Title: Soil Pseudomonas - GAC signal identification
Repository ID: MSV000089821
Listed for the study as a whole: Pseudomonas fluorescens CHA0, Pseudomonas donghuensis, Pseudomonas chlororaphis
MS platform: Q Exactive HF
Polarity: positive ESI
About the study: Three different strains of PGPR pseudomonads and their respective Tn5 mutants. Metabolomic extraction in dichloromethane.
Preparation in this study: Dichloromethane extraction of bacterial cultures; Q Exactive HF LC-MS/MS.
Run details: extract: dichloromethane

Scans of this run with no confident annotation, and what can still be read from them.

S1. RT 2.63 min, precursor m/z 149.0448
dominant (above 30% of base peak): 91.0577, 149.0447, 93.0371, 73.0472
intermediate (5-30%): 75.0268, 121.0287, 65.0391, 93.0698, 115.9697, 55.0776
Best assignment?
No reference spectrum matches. No formula scored well.

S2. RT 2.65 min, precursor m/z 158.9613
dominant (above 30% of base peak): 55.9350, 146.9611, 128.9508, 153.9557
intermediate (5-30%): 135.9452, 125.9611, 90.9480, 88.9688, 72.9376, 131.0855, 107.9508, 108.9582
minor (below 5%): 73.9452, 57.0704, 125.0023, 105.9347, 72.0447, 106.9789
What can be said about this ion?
Reads as inorganic or metal-containing ion. (p = 0.80)

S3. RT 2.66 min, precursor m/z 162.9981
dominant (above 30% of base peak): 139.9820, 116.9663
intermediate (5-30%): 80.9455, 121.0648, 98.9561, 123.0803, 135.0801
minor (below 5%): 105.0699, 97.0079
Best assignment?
Reads as inorganic or metal-containing ion. (p = 0.80)

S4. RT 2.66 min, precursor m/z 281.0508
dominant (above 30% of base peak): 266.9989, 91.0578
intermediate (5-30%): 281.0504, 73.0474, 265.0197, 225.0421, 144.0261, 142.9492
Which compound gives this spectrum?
Reads as siloxane background ion. (p = 0.95)

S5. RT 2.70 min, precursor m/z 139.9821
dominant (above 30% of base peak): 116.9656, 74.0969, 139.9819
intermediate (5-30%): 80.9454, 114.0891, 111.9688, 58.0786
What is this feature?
Reads as inorganic or metal-containing ion. (p = 0.80)

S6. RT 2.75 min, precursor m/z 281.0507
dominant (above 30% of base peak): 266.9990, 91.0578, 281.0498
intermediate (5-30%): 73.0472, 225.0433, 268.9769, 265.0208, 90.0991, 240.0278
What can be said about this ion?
Reads as siloxane background ion. (p = 0.95)

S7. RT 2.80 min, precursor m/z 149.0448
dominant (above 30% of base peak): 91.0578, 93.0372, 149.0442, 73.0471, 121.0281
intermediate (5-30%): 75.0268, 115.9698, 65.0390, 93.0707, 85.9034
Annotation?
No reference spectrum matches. No formula scored well. Small ions: 121.0281 C7H5O2+.

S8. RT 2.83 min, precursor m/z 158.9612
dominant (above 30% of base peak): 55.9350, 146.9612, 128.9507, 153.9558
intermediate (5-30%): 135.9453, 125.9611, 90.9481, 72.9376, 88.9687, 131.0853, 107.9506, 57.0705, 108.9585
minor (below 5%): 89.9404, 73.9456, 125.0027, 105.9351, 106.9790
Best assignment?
Reads as inorganic or metal-containing ion. (p = 0.80)

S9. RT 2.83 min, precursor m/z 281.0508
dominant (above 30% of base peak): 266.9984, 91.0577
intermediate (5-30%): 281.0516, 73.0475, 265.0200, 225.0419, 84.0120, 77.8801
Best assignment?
Reads as siloxane background ion. (p = 0.95)

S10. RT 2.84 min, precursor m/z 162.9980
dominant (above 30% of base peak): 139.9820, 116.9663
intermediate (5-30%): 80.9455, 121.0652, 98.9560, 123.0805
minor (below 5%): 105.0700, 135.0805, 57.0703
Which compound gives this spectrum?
Reads as inorganic or metal-containing ion. (p = 0.80)

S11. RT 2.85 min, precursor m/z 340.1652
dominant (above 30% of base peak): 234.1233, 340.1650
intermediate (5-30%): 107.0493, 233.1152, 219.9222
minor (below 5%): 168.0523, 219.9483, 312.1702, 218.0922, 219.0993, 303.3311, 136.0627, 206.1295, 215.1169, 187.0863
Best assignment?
Ion C19H22N3O3+, likely [M+H]+ of C19H21N3O3; structure open. (p = 0.80).
Peak assignments: 340.1650: precursor; 234.1233: C12H16N3O2+ (C7H6O lost); 233.1152: C12H15N3O2+•; 107.0493: C7H7O+

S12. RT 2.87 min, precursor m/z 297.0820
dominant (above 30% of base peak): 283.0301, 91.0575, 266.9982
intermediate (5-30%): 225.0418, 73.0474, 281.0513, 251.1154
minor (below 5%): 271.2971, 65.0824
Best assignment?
Reads as iron adduct ion (FeC10H25O4S+). (p = 0.68)

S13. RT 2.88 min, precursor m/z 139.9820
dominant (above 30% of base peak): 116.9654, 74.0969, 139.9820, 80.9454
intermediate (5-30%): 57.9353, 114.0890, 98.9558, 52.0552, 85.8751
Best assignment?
Reads as inorganic or metal-containing ion. (p = 0.80)

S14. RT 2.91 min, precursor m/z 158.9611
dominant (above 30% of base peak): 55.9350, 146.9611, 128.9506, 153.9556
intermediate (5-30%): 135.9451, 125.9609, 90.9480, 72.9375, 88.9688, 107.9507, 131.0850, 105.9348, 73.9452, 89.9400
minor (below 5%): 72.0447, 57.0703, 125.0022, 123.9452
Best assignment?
Reads as inorganic or metal-containing ion. (p = 0.80)

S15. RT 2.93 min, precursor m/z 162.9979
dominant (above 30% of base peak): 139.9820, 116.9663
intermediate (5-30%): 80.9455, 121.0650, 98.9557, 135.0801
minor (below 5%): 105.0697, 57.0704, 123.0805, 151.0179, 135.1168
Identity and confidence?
Reads as inorganic or metal-containing ion. (p = 0.80)

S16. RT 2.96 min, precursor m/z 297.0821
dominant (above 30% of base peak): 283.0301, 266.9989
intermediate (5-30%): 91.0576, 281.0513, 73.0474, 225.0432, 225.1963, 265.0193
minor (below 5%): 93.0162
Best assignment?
Reads as iron adduct ion (FeC10H25O4S+). (p = 0.68)

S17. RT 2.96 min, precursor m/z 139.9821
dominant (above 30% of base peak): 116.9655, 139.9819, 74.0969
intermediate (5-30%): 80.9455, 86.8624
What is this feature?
Reads as inorganic or metal-containing ion. (p = 0.65)

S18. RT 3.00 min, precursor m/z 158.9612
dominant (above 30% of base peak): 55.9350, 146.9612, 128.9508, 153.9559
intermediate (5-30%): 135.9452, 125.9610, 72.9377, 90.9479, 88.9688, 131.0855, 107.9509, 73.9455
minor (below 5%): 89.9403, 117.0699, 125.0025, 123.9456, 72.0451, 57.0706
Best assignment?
Reads as inorganic or metal-containing ion. (p = 0.80)

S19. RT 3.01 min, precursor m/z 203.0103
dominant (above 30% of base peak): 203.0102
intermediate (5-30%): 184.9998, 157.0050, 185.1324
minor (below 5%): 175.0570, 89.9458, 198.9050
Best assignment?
Tentative composition C8H8ClO4+. (p = 0.53).
Chance of each structure for C8H7ClO4 [M+H]+: 1-(3-chloro-2,4,6-trihydroxyphenyl)ethanone, CC(=O)c1c(O)cc(O)c(Cl)c1O: 19%; other: 81%
Peak assignments: 203.0102: precursor; 184.9998: C8H6ClO3+ (H2O lost); 157.0050: C7H6ClO2+ (CH2O2 lost)

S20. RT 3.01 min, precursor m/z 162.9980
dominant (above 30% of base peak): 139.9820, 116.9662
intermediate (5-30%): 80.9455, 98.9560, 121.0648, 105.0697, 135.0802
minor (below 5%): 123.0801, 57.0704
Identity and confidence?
Reads as inorganic or metal-containing ion. (p = 0.80)

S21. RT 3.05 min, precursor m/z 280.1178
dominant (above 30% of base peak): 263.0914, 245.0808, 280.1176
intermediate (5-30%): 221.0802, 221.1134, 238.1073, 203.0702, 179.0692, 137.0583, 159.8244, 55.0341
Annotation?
[M+H]+ of C14H17NO5; best candidate, uncertain: 6-(pyrrolidin-2-yl)DAPG, CC(=O)c1c(O)c(C(C)=O)c(O)c(C2CCCN2)c1O. (p = 0.62).
Chance of each structure for C14H17NO5 [M+H]+: 6-(pyrrolidin-2-yl)DAPG, CC(=O)c1c(O)c(C(C)=O)c(O)c(C2CCCN2)c1O: 62%; other: 38%
Peak assignments: 280.1176: precursor; 263.0914: C14H15O5+ (NH3 lost); 245.0808: C14H13O4+ (H2O + NH3 lost); 238.1073: C12H16NO4+ (C2H2O lost); 221.0802: C12H13O4+ (C2H5NO lost); 203.0702: C12H11O3+ (C2H7NO2 lost)

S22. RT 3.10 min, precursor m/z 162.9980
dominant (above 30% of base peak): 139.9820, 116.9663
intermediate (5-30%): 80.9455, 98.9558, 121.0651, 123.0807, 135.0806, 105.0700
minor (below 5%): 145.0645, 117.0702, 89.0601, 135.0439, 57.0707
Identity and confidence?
Reads as inorganic or metal-containing ion. (p = 0.80)

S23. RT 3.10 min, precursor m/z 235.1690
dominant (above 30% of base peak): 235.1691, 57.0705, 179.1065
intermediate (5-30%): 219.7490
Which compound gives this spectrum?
Tentatively 3,5-Ditert-butyl-4-hydroxybenzaldehyde, CC(C)(C)c1cc(C=O)cc(C(C)(C)C)c1O or a related isomer (C15H22O2, [M+H]+). (p = 0.52).
Chance of each structure for C15H22O2 [M+H]+: 3,5-Ditert-butyl-4-hydroxybenzaldehyde, CC(C)(C)c1cc(C=O)cc(C(C)(C)C)c1O: 48%; 3,5-Di-tert-butylsalicylaldehyde, CC(C)(C)c1cc(C=O)c(O)c(C(C)(C)C)c1: 13%; other: 39%
Peak assignments: 235.1691: precursor; 179.1065: C11H15O2+ (C4H8 lost); 57.0705: C4H9+ (C11H14O2 lost)

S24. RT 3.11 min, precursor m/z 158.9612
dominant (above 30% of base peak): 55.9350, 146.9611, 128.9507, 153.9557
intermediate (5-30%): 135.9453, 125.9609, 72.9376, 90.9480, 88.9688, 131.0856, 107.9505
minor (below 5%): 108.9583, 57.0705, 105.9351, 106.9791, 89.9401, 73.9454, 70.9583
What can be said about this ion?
Reads as inorganic or metal-containing ion. (p = 0.80)

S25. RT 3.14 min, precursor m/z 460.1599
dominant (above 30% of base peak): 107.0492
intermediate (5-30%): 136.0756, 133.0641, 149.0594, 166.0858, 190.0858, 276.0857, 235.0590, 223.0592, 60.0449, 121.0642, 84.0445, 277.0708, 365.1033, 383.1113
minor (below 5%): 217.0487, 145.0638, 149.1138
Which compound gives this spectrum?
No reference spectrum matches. No formula scored well. Small ions: 136.0756 C8H10NO+, 107.0492 C7H7O+, 84.0445 C4H6NO+, 60.0449 C2H6NO+. Commonly read as 136.0756 (tyrosine immonium), though other structures fit.
